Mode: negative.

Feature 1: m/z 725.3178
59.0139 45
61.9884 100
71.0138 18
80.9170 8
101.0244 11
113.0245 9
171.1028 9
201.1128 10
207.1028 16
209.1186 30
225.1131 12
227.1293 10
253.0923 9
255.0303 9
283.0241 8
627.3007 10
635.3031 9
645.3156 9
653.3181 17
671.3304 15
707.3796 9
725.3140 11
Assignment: By mass alone: 171.1028 C9H15O3-, 113.0245 C5H5O3-, 101.0244 C4H5O3-, 71.0138 C3H3O2-, 59.0139 C2H3O2-. Energy setting: 27.5.

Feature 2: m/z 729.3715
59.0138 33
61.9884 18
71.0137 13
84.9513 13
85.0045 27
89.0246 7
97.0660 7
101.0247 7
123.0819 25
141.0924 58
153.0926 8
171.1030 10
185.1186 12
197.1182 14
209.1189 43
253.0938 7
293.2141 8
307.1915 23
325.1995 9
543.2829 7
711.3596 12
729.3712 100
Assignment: By mass alone: 171.1030 C9H15O3-, 153.0926 C9H13O2-, 141.0924 C8H13O2-, 123.0819 C8H11O-, 101.0247 C4H5O3-, 97.0660 C6H9O-, 89.0246 C3H5O3-, 71.0137 C3H3O2-, 59.0138 C2H3O2-. Tentative formulas, best first: C37H53N4O11-, score 0.16. Energy setting: 27.5.

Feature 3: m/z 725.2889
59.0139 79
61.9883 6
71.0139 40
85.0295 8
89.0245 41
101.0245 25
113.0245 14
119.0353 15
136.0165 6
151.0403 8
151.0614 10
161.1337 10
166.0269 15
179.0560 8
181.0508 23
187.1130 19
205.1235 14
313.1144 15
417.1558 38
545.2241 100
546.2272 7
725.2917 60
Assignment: Ion C31H49O19-, likely [M-H]- of C31H50O19; structure open. Energy setting: 27.5.
Peak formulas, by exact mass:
  m/z 725.2917 precursor
  m/z 545.2241 C25H37O13-
  m/z 313.1144 C11H21O10-
  m/z 205.1235 C13H17O2-
  m/z 187.1130 C13H15O-
  m/z 181.0508 C9H9O4-
  m/z 179.0560 C6H11O6-
  m/z 166.0269 C8H6O4-•
  m/z 161.1337 C12H17-
  m/z 151.0614 C5H11O5-
  m/z 151.0403 C8H7O3-
  m/z 119.0353 C4H7O4-
  m/z 113.0245 C5H5O3-
  m/z 101.0245 C4H5O3-
  m/z 89.0245 C3H5O3-
  m/z 85.0295 C4H5O2-
  m/z 71.0139 C3H3O2-
  m/z 59.0139 C2H3O2-

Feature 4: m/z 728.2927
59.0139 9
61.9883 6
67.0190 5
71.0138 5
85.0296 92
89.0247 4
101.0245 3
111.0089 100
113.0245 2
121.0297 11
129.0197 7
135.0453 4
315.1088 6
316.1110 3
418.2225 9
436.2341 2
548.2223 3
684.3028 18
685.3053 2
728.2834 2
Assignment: Precursor loses CO2 to 684.3028. By mass alone: 129.0197 C5H5O4-, 111.0089 C5H3O3-, 85.0296 C4H5O2-, 67.0190 C4H3O-, 59.0139 C2H3O2-. Tentative formulas, best first: C37H46NO14-, score 0.48. Energy setting: 27.5.

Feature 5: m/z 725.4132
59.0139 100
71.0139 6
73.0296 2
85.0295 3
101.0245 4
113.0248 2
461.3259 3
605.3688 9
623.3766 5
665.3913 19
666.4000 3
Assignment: Precursor loses C2H4O2 to 665.3913. By mass alone: 71.0139 C3H3O2-, 59.0139 C2H3O2-. Energy setting: 27.5.

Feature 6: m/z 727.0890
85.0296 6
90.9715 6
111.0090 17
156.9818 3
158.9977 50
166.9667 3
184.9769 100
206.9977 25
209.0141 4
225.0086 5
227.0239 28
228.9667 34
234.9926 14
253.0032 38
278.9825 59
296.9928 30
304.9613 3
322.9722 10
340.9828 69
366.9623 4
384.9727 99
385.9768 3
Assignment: By mass alone: 111.0090 C5H3O3-, 85.0296 C4H5O2-. Energy setting: 27.5.

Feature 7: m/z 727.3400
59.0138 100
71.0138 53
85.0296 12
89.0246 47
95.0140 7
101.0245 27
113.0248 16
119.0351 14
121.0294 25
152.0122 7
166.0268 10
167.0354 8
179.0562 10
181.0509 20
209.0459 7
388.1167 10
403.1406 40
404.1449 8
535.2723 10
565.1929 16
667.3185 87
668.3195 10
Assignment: Precursor loses C2H4O2 to 667.3185. By mass alone: 113.0248 C5H5O3-, 101.0245 C4H5O3-, 95.0140 C5H3O2-, 89.0246 C3H5O3-, 85.0296 C4H5O2-, 71.0138 C3H3O2-, 59.0138 C2H3O2-. Often a marker: 113.0248 (hexuronic acid or hexose fragment), 89.0246 (lactate); isomers are possible. Energy setting: 27.5.

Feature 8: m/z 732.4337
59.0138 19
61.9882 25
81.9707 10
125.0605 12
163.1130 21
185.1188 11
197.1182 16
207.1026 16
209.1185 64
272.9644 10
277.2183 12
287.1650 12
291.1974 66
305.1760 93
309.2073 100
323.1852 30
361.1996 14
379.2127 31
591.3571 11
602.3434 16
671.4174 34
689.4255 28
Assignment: By mass alone: 163.1130 C11H15O-, 59.0138 C2H3O2-. Energy setting: 27.5.

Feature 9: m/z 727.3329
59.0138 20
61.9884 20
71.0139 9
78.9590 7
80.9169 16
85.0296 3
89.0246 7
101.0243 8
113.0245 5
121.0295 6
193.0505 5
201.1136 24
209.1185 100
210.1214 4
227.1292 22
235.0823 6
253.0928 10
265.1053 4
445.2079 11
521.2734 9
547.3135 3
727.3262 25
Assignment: By mass alone: 113.0245 C5H5O3-, 101.0243 C4H5O3-, 89.0246 C3H5O3-, 71.0139 C3H3O2-, 59.0138 C2H3O2-. Energy setting: 27.5.

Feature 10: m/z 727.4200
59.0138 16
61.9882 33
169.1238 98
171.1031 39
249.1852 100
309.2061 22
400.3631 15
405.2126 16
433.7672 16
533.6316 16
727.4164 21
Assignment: By mass alone: 171.1031 C9H15O3-, 169.1238 C10H17O2-, 59.0138 C2H3O2-. Energy setting: 27.5.

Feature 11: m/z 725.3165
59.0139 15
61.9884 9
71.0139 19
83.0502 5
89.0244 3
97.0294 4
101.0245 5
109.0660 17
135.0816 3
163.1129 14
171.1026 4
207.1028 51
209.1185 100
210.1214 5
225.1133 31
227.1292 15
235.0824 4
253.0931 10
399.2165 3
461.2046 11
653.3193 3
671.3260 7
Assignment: By mass alone: 163.1129 C11H15O-, 109.0660 C7H9O-, 101.0245 C4H5O3-, 83.0502 C5H7O-, 71.0139 C3H3O2-, 59.0139 C2H3O2-. Energy setting: 27.5.

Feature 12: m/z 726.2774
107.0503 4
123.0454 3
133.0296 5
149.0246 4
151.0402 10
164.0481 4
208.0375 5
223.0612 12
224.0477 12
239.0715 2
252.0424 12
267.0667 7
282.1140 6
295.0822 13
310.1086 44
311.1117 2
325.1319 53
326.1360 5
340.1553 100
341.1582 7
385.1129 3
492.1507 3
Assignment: Tentative formulas, best first: C37H44NO14-, score 0.41. Energy setting: 27.5.

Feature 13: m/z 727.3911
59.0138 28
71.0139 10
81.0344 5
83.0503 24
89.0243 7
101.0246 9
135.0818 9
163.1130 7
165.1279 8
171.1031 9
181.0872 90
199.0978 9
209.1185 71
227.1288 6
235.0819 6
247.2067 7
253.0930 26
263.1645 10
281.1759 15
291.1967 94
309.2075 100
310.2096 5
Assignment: Tentative formulas, best first: C37H59O14-, score 0.76. Assuming C37H59O14-: peaks explained: 309.2075 C18H29O4-, 291.1967 C18H27O3-, 281.1759 C16H25O4-, 263.1645 C16H23O3-, 253.0930 C9H17O8-, 247.2067 C17H27O-, 235.0819 C9H15O7-, 227.1288 C12H19O4-, 209.1185 C12H17O3-, 199.0978 C10H15O4-, 181.0872 C10H13O3-, 171.1031 C9H15O3-, 165.1279 C11H17O-, 163.1130 C11H15O-, 135.0818 C9H11O-, 101.0246 C4H5O3-, 89.0243 C3H5O3-, 83.0503 C5H7O-, 81.0344 C5H5O-, 71.0139 C3H3O2-, 59.0138 C2H3O2-. Energy setting: 27.5.

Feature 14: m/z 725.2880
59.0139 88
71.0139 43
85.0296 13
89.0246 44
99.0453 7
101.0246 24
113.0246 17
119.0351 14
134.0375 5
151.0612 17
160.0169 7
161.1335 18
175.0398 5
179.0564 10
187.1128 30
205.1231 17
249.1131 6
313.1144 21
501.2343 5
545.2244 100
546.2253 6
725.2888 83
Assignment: Ion C31H49O19-, likely [M-H]- of C31H50O19; structure open. Energy setting: 27.5.
Peak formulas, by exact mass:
  m/z 725.2888 precursor
  m/z 545.2244 C25H37O13-
  m/z 501.2343 C24H37O11-
  m/z 313.1144 C11H21O10-
  m/z 249.1131 C14H17O4-
  m/z 205.1231 C13H17O2-
  m/z 187.1128 C13H15O-
  m/z 179.0564 C6H11O6-
  m/z 175.0398 C10H7O3-
  m/z 161.1335 C12H17-
  m/z 151.0612 C5H11O5-
  m/z 119.0351 C4H7O4-
  m/z 113.0246 C5H5O3-
  m/z 101.0246 C4H5O3-
  m/z 99.0453 C5H7O2-
  m/z 89.0246 C3H5O3-
  m/z 85.0296 C4H5O2-
  m/z 71.0139 C3H3O2-
  m/z 59.0139 C2H3O2-

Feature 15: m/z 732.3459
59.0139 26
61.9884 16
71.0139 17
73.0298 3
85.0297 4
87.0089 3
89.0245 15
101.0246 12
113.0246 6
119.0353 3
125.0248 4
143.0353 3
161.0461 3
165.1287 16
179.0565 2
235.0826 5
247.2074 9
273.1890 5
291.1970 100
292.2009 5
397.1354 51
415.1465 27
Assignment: By mass alone: 165.1287 C11H17O-, 113.0246 C5H5O3-, 101.0246 C4H5O3-, 89.0245 C3H5O3-, 71.0139 C3H3O2-, 59.0139 C2H3O2-. Energy setting: 27.5.

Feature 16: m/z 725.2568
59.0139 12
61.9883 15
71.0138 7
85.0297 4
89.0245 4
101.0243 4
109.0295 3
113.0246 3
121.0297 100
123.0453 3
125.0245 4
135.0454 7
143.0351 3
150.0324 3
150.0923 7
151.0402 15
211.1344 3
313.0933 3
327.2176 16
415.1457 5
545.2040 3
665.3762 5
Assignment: By mass alone: 71.0138 C3H3O2-, 59.0139 C2H3O2-. Tentative formulas, best first: C36H41N2O14-, score 0.09. Energy setting: 27.5.

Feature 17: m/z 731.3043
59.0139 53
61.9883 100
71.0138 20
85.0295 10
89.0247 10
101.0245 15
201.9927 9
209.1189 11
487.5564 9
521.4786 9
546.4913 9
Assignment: By mass alone: 101.0245 C4H5O3-, 89.0247 C3H5O3-, 85.0295 C4H5O2-, 71.0138 C3H3O2-, 59.0139 C2H3O2-. Energy setting: 27.5.

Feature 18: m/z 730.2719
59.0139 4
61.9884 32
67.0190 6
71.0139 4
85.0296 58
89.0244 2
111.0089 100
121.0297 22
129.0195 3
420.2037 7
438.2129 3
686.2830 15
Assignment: Precursor loses CO2 to 686.2830. By mass alone: 111.0089 C5H3O3-, 85.0296 C4H5O2-, 67.0190 C4H3O-. Tentative formulas, best first: C36H44NO15-, score 0.49. Energy setting: 27.5.

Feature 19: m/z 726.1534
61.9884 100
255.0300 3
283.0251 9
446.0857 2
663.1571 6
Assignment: Tentative formulas, best first: C30H32NO20-, score 0.26. Energy setting: 27.5.

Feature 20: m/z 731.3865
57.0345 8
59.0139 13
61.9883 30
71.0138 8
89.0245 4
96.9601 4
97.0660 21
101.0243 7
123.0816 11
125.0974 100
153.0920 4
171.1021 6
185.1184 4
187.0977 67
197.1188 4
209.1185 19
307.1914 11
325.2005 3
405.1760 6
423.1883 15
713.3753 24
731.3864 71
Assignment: Precursor loses H2O to 713.3753. Tentative formulas, best first: C36H59O15-, score 0.70. Assuming C36H59O15-: main product ions: 713.3753 C36H57O14-, 423.1883 C18H31O11-, 405.1760 C18H29O10-, 307.1914 C18H27O4-, 209.1185 C12H17O3-, 197.1188 C11H17O3-, 187.0977 C9H15O4-, 185.1184 C10H17O3-, 171.1021 C9H15O3-, 125.0974 C8H13O-, 123.0816 C8H11O-, 101.0243 C4H5O3-, 97.0660 C6H9O-, 71.0138 C3H3O2-, 59.0139 C2H3O2-, 57.0345 C3H5O-. Energy setting: 27.5.

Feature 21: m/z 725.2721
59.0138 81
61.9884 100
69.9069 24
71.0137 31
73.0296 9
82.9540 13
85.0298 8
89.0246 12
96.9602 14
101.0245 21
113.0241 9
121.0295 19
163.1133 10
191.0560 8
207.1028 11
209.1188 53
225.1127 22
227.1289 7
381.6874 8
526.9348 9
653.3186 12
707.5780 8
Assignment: By mass alone: 163.1133 C11H15O-, 113.0241 C5H5O3-, 101.0245 C4H5O3-, 89.0246 C3H5O3-, 85.0298 C4H5O2-, 73.0296 C3H5O2-, 71.0137 C3H3O2-, 59.0138 C2H3O2-. Tentative formulas, best first: C40H41N2O11-, score 0.13. Energy setting: 27.5.

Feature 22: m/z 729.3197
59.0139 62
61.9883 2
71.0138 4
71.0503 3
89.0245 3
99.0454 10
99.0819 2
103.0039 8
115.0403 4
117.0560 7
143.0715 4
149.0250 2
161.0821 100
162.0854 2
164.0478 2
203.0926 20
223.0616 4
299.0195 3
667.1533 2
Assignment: By mass alone: 117.0560 C5H9O3-, 103.0039 C3H3O4-, 99.0454 C5H7O2-, 59.0139 C2H3O2-. Energy setting: 27.5.

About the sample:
Species named by the depositors: Aconitum carmichaelii
Instrument: Q Exactive
Title: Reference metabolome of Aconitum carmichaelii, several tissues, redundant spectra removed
